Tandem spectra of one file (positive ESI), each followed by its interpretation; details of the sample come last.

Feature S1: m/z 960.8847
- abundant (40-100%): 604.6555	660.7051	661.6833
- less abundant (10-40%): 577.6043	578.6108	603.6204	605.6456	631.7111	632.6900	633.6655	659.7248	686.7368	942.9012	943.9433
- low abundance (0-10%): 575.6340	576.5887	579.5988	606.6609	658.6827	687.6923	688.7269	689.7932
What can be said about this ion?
Composition C61H116NO6+; not identified further. The selected precursor is its M+2 isotope peak. RT 72.5 min.

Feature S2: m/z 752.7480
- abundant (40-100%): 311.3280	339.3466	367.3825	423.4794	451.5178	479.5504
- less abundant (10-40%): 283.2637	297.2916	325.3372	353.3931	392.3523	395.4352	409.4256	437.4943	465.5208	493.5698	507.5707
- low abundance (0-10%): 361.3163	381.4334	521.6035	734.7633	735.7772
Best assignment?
Best ion formula, uncertain: C48H98NO4+. A better scan would help confirm this. RT 72.5 min.

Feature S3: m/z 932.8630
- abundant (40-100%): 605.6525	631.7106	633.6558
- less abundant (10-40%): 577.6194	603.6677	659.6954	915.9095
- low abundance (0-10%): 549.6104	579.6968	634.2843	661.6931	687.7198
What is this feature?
Best ion formula, uncertain: C59H114NO6+. A better scan would help confirm this. Estimated probability 0.79. RT 72.6 min.
Annotated peaks: m/z 631.7106 C45H91+; m/z 633.6558 C43H85O2+

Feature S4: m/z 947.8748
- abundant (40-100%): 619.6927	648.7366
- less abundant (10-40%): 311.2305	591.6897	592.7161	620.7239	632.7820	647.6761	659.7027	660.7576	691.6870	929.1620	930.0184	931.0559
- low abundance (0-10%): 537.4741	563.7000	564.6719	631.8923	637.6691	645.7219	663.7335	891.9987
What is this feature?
Best ion formula, uncertain: C59H115N2O6+. This ion alone may not settle the call. RT 72.6 min.

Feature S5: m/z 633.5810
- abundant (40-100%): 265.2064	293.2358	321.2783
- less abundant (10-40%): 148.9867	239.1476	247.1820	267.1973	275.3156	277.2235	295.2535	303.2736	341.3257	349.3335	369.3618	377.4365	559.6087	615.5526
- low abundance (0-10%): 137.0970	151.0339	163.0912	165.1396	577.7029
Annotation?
Best ion formula, uncertain: C41H77O4+. A better scan would help confirm this. RT 72.6 min.

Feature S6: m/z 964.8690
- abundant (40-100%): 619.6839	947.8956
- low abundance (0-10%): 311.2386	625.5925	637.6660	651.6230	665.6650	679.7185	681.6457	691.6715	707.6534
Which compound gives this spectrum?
Best ion formula, uncertain: C63H114NO5+. A better scan would help confirm this. RT 72.6 min.

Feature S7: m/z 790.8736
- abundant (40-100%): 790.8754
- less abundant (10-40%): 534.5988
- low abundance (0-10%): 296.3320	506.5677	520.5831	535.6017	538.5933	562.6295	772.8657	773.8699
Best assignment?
Tentatively N,N-dioctadecyloctadecan-1-amine oxide, CCCCCCCCCCCCCCCCCC[N+]([O-])(CCCCCCCCCCCCCCCCCC)CCCCCCCCCCCCCCCCCC or a related isomer (C54H111NO, [M+H]+). Estimated probability 0.60. RT 72.6 min.
Annotated peaks: m/z 296.3320 C20H42N+; m/z 506.5677 C35H72N+; m/z 520.5831 C36H74N+; m/z 534.5988 C37H76N+; m/z 538.5933 C36H76NO+; m/z 562.6295 C39H80N+; m/z 772.8657 C54H110N+ (H2O lost); m/z 790.8754 C54H112NO+ precursor
Candidates for C54H111NO [M+H]+, with the chance of each: 0.60 N,N-dioctadecyloctadecan-1-amine oxide, CCCCCCCCCCCCCCCCCC[N+]([O-])(CCCCCCCCCCCCCCCCCC)CCCCCCCCCCCCCCCCCC; 0.40 other

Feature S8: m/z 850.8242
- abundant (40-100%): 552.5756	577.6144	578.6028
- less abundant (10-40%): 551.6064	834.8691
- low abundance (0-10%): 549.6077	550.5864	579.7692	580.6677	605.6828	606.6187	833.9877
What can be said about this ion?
Best ion formula, uncertain: C54H108NO5+. A better scan would help confirm this. RT 72.7 min.

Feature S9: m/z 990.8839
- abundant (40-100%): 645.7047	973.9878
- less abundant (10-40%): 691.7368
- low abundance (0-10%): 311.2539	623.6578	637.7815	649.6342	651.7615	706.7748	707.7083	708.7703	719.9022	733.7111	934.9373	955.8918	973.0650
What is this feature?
Best ion formula, uncertain: C65H116NO5+. A better scan would help confirm this. RT 72.7 min.

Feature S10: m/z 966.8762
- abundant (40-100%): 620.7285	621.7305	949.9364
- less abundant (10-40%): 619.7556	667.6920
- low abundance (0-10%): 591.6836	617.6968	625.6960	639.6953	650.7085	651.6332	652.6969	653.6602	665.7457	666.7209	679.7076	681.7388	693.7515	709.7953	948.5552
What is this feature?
Best ion formula, uncertain: C63H114NO5+. The selected precursor is its M+2 isotope peak. RT 72.7 min.

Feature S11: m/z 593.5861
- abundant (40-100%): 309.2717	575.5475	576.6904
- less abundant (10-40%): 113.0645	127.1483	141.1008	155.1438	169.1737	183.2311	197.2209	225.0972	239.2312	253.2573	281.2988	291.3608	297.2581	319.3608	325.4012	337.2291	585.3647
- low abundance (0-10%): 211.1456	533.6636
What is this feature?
Low-mass fragments fit 155.1438 C10H19O+, 127.1483 C9H19+. RT 72.8 min.

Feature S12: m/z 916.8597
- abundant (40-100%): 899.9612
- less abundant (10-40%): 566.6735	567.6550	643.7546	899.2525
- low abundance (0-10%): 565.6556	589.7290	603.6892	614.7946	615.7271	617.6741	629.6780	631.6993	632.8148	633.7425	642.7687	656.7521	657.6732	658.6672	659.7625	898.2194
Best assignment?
Best ion formula, uncertain: C59H112NO5+. The selected precursor is its M+2 isotope peak. RT 72.8 min.

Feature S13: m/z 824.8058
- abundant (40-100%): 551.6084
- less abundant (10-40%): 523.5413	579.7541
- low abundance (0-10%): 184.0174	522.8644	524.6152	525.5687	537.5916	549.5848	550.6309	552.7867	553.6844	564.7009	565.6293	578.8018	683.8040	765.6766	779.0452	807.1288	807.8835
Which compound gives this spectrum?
Best ion formula, uncertain: C52H106NO5+. RT 72.8 min.

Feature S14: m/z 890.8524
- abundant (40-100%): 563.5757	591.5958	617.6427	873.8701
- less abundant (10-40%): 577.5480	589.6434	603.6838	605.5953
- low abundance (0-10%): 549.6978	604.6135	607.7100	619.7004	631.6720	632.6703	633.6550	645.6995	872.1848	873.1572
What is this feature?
Best ion formula, uncertain: C57H112NO5+. A better scan would help confirm this. RT 72.9 min.

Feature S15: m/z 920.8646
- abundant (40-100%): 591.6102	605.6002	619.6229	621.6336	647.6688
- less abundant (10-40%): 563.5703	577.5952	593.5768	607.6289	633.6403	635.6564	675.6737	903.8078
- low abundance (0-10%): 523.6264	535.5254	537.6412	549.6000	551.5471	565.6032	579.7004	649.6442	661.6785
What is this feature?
Best ion formula, uncertain: C58H114NO6+. RT 72.9 min.

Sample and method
Source: Homo sapiens
MS platform: LTQ Orbitrap Velos
Method: lipidomics, positive mode
Treatment: mock infection
Time: 18 hours
Material: Calu-3 2B4 cells
Project: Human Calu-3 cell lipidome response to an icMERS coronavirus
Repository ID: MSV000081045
